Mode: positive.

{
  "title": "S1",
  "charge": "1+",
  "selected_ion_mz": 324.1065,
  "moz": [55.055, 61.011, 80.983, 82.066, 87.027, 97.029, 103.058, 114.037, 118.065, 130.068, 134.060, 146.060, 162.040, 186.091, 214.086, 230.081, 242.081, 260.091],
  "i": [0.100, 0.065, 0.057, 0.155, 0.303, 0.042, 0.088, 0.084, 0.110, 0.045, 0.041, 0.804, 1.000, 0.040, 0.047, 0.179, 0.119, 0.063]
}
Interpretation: Best ion formula, uncertain: C15H18NO7+. tR 346 s.

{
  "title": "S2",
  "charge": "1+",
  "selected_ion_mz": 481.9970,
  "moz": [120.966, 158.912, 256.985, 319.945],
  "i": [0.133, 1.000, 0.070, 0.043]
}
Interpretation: Likely inorganic or metal-containing ion. tR 351 s.

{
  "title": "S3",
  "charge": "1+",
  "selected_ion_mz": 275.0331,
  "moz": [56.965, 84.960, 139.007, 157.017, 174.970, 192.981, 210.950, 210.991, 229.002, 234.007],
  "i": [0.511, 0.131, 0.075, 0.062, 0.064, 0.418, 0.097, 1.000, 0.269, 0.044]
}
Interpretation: Likely calcium adduct ion: CaC11H11N2O4+. tR 358 s.

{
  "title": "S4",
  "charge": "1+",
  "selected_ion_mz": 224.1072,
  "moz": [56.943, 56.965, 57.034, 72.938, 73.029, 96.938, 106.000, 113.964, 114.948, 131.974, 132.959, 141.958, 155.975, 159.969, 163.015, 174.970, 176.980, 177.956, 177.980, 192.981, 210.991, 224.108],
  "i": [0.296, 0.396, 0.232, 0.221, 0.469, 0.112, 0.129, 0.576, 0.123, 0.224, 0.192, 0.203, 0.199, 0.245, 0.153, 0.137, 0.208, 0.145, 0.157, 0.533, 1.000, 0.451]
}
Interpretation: Likely inorganic or metal-containing ion. A better scan would help confirm this. tR 358 s.

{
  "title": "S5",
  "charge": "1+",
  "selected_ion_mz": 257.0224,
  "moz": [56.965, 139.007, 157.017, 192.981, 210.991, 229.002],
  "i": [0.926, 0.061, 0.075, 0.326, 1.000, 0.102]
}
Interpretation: Likely calcium adduct ion: CaC11H9N2O3+. tR 359 s.

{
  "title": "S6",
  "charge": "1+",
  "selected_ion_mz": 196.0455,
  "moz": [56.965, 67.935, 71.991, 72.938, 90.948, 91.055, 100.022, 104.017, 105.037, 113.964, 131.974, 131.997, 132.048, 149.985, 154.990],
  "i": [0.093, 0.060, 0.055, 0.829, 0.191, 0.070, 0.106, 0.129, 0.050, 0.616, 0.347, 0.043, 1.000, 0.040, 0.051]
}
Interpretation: Likely formula C6H13NO2S2 ([M+H]+, ion C6H14NO2S2+). Some main peaks are unassigned, so the spectrum may be mixed. tR 386 s.

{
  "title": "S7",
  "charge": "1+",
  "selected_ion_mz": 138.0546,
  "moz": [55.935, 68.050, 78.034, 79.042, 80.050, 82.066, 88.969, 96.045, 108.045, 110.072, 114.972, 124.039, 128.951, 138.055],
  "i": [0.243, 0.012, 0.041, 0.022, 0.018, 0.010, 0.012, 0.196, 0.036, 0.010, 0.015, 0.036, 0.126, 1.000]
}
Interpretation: Composition C7H8NO2+; not identified further. tR 394 s.

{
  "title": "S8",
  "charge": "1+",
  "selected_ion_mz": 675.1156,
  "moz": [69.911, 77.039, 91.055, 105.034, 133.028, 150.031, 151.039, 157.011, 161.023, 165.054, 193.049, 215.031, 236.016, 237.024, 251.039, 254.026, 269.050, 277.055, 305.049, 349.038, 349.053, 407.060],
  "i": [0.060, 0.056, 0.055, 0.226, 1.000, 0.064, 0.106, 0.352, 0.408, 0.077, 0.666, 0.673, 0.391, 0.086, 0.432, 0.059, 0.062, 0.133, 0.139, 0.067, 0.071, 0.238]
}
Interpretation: [2M+Na]+ of C14H14O9; a weak lead is COc1cc(C=CC(=O)OC(CC(=O)O)C(=O)O)cc(O)c1O or something close to it. Likely class: Cinnamic acids and derivatives. Another ion of the same compound would help confirm this. tR 413 s.

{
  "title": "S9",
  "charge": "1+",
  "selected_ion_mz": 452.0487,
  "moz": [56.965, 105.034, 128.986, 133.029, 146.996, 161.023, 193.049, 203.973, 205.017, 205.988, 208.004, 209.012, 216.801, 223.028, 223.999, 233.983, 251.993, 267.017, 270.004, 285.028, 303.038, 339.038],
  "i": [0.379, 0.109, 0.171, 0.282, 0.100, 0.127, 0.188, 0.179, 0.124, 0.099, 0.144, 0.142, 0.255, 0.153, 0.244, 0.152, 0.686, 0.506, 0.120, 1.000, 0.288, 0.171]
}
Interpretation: Likely calcium adduct ion: CaC17H18NO11+. tR 413 s.

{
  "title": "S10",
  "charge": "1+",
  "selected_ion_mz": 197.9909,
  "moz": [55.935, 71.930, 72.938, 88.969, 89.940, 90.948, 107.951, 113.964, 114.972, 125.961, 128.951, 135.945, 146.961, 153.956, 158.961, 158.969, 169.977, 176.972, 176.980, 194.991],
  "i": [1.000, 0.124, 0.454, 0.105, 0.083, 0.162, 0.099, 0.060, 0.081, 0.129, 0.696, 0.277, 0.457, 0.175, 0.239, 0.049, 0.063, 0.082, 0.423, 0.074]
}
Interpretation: Likely inorganic or metal-containing ion. tR 425 s.

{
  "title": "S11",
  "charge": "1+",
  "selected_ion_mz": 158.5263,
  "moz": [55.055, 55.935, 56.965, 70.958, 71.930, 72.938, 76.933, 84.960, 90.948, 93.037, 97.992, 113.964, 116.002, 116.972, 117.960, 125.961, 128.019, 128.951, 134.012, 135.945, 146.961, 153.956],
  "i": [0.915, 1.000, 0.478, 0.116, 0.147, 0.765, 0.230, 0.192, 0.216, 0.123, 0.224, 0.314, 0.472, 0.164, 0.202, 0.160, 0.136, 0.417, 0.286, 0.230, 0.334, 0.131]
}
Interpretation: Likely inorganic or metal-containing ion. tR 478 s.

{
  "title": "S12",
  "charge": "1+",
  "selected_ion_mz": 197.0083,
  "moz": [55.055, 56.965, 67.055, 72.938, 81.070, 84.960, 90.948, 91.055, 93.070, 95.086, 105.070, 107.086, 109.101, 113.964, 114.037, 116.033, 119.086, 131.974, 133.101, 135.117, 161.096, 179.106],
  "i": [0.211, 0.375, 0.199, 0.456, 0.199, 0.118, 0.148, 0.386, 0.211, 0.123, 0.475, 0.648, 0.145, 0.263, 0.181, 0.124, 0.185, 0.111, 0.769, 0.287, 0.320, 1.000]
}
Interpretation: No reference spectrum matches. No formula scored well. tR 479 s.

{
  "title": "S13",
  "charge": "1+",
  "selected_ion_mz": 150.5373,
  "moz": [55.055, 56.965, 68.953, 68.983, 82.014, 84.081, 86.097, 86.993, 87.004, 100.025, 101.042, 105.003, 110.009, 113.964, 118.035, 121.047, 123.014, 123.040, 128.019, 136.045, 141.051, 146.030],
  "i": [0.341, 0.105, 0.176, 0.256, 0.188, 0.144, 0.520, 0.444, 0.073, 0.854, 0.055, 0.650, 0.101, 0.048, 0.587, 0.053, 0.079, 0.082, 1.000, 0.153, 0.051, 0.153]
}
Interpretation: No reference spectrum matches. No formula scored well. tR 480 s.

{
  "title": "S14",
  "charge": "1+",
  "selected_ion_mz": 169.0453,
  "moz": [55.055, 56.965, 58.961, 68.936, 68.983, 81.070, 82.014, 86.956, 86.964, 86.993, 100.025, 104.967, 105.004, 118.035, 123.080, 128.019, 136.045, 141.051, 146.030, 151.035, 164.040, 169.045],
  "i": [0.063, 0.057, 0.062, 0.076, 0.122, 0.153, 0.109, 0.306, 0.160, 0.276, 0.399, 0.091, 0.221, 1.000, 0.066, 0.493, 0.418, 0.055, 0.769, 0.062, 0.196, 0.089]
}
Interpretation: Likely magnesium adduct ion: MgC5H9N2O3+. A better scan would help confirm this. tR 492 s.

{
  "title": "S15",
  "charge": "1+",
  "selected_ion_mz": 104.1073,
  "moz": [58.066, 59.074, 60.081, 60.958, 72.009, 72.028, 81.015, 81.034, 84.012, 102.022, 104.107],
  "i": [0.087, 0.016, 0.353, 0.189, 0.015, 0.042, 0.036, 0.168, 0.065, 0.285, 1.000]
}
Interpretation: Best ion formula, uncertain: C5H14NO+. The call may need more than this one scan. tR 501 s.

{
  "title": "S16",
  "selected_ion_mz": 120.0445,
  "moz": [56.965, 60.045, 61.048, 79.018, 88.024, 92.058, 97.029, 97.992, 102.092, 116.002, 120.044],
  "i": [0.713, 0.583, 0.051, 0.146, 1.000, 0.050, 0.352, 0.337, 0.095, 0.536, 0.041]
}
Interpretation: Best ion formula, uncertain: C7H6NO+. May be an in-source fragment. Some main peaks are unassigned, so the spectrum may be mixed. tR 528 s.

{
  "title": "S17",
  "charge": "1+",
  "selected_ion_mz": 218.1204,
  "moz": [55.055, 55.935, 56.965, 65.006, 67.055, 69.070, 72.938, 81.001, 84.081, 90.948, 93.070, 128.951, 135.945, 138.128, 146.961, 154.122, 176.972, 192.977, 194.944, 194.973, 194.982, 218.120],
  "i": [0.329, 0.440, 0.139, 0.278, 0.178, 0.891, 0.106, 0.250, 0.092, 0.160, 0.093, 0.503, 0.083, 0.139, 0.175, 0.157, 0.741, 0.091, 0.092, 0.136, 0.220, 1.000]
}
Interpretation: Best ion formula, uncertain: C10H20NO2S+. The call may need more than this one scan. tR 539 s.

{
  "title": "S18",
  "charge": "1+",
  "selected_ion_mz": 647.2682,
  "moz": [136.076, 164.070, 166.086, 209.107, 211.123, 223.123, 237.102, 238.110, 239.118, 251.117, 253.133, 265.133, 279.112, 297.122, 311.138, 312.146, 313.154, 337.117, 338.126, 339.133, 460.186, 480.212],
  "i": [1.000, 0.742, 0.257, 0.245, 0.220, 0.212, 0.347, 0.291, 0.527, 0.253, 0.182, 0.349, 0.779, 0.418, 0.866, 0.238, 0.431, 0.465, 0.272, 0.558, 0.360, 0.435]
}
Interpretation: Fragments: 339.133 C19H19N2O4+, 279.112 C17H15N2O2+, 164.070 C9H10NO2+, 136.076 C8H10NO+. Likely formula C34H38N4O9 ([M+H]+, ion C34H39N4O9+). tR 543 s.

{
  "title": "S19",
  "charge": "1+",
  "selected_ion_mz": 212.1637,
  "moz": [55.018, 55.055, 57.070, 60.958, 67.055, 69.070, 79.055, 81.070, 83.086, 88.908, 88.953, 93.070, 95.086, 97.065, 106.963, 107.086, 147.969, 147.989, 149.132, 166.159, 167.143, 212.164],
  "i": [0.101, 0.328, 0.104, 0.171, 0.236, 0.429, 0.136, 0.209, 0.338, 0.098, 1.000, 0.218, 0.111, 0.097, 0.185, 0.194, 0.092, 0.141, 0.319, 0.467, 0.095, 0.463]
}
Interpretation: Assigned ions: 166.159 C11H20N+, 69.070 C5H9+. Composition C12H22NO2+; not identified further. tR 555 s.

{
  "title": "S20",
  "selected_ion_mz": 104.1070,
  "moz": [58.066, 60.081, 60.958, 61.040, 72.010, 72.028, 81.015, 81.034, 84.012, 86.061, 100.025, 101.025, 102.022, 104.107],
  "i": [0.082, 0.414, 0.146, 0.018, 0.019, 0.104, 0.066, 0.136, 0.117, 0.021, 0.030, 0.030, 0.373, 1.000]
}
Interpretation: Best ion formula, uncertain: C5H14NO+. The call may need more than this one scan. tR 591 s.

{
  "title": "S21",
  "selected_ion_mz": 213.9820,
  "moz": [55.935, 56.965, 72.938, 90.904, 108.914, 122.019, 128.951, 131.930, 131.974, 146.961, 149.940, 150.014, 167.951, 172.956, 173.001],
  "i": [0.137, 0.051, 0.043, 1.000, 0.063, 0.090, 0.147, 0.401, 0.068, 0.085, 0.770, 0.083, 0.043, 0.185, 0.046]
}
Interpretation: Likely inorganic or metal-containing ion. tR 624 s.

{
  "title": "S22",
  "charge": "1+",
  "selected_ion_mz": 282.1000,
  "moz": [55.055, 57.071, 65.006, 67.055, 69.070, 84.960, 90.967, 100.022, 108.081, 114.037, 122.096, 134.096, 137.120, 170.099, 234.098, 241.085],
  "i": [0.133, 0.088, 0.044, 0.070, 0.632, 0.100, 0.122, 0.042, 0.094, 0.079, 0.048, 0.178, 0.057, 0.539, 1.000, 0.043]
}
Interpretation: Assigned ions: 234.098 C10H20NOS2+, 69.070 C5H9+. Likely formula C11H23NOS3 ([M+H]+, ion C11H24NOS3+). tR 625 s.
Structure candidates for C11H23NOS3 [M+H]+, most likely first: 0.16 CSC(=S)NCCCCCCCC[S+](C)[O-] (in silico); 0.84 none of these

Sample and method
Sample origin: Arabidopsis thaliana
Mass spectrometer: Q Exactive
Study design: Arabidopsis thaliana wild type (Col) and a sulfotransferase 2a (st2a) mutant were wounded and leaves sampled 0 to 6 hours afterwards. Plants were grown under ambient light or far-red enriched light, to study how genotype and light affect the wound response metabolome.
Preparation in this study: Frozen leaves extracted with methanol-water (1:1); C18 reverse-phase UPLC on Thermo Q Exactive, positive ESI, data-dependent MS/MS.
Extract: methanol-water (1:1)
Material: leaves
Setting: far-red enriched light
Time: 1 h after wounding
Treatment: wounding
Method: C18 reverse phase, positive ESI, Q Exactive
Genotype: wild type (Col)
Data set: Athaliana WT mutant 0-6h positive mode
